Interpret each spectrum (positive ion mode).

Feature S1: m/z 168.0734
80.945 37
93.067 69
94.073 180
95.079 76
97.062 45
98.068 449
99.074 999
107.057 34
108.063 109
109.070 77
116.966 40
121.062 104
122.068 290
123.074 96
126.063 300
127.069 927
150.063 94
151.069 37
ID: Precursor loses C2H2O to 126.063, CH2O2 to 122.068, C2H2O3 to 94.073. Formula: undetermined. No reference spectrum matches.

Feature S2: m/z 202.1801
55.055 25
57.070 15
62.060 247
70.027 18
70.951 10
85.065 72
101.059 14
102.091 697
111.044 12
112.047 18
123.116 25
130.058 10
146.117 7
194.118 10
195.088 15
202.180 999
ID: [M+H]+ of C11H23NO2, probably 4-Hydroxy-1-(2-hydroxyethyl)-2,2,6,6-tetramethylpiperidine, CC1(C)CC(O)CC(C)(C)N1CCO. Likely class: Piperidines.
Candidates for C11H23NO2 [M+H]+, with the chance of each: 4-Hydroxy-1-(2-hydroxyethyl)-2,2,6,6-tetramethylpiperidine, CC1(C)CC(O)CC(C)(C)N1CCO 0.78; 1-(2-hydroxyethyl)-2,2,5,6-tetramethylpiperidin-4-ol, CC1C(O)CC(C)(C)N(CCO)C1C 0.04; 1-(2-hydroxyethyl)-2,2,5,5-tetramethylpiperidin-4-ol, CC1(C)CN(CCO)C(C)(C)CC1O 0.04; none of these 0.14

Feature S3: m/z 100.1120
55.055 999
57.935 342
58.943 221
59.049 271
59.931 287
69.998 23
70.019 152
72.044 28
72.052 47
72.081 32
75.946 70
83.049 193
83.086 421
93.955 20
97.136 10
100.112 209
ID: Precursor loses NH3 to 83.086, C2H7N to 55.055. Composition C6H14N+; not identified further.

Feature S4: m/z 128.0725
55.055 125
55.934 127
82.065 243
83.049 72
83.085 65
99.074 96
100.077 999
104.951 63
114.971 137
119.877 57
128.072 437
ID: Precursor loses CO to 100.077. Low-mass fragments fit 83.049 C5H7O+, 55.055 C4H7+. Formula: undetermined. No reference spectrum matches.

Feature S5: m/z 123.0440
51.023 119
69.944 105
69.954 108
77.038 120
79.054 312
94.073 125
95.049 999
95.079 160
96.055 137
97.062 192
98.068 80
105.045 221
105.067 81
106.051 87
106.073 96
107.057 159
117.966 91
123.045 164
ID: Precursor loses CO to 95.049, CO2 to 79.054, CH2O2 to 77.038. Ion C7H7O2+, likely [M+H]+ of C7H6O2; structure open.

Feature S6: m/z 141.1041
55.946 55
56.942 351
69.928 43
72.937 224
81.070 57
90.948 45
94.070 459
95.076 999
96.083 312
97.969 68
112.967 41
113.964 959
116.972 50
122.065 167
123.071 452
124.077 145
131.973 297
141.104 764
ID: Precursor loses CH3NO to 96.083. Low-mass fragments fit 81.070 C6H9+. Formula: undetermined. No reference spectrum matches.

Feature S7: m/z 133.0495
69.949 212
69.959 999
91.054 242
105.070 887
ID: Ion formula probably C5H9O4+. Much of the strong signal is not assigned to this ion.

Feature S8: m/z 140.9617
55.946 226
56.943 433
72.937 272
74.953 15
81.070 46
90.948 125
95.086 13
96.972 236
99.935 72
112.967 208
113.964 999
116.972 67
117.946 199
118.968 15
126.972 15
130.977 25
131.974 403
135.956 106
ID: Reads as inorganic or metal-containing ion.

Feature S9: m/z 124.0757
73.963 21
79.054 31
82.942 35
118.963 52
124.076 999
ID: Precursor loses CH3NO to 79.054. Ion formula probably C7H10NO+.

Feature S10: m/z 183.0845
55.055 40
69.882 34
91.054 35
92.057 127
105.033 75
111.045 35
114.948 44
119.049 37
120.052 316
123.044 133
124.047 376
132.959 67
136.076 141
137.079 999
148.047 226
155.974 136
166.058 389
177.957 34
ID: Precursor loses NH3 to 166.058, H2O + NH3 to 148.047, CH2O2 to 137.079. Formula: undetermined. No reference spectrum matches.

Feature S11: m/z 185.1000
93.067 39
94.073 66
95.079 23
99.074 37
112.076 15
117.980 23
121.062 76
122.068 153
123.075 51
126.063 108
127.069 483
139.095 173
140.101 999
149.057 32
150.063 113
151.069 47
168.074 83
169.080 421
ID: Precursor loses H2O + NH3 to 150.063, CH2O2 to 139.095. Formula: undetermined. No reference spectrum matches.

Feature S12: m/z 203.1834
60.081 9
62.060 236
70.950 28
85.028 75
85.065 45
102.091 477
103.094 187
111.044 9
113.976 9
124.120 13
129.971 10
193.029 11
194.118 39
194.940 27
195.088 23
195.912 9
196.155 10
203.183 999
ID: Formula: undetermined. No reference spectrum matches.

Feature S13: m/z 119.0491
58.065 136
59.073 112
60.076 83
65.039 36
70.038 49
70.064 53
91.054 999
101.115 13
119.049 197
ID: Precursor loses CO to 91.054. Composition C8H7O+; not identified further.
Candidates, with the chance of each: Phenylacetic acid, O=C(O)Cc1ccccc1 as [M+H-H2O]+ 0.30; Benzofuran, c1ccc2occc2c1 as [M+H]+ 0.14; none of these 0.56

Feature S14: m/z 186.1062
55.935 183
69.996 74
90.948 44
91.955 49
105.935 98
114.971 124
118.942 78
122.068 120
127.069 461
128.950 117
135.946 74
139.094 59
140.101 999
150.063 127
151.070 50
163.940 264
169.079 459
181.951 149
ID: Precursor loses NH3 to 169.079, CH2O2 to 140.101. Formula: undetermined. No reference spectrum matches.

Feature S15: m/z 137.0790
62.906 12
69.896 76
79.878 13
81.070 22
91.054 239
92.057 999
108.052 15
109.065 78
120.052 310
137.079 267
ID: Precursor loses NH3 to 120.052, CH3NO to 92.057. Formula: undetermined. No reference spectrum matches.
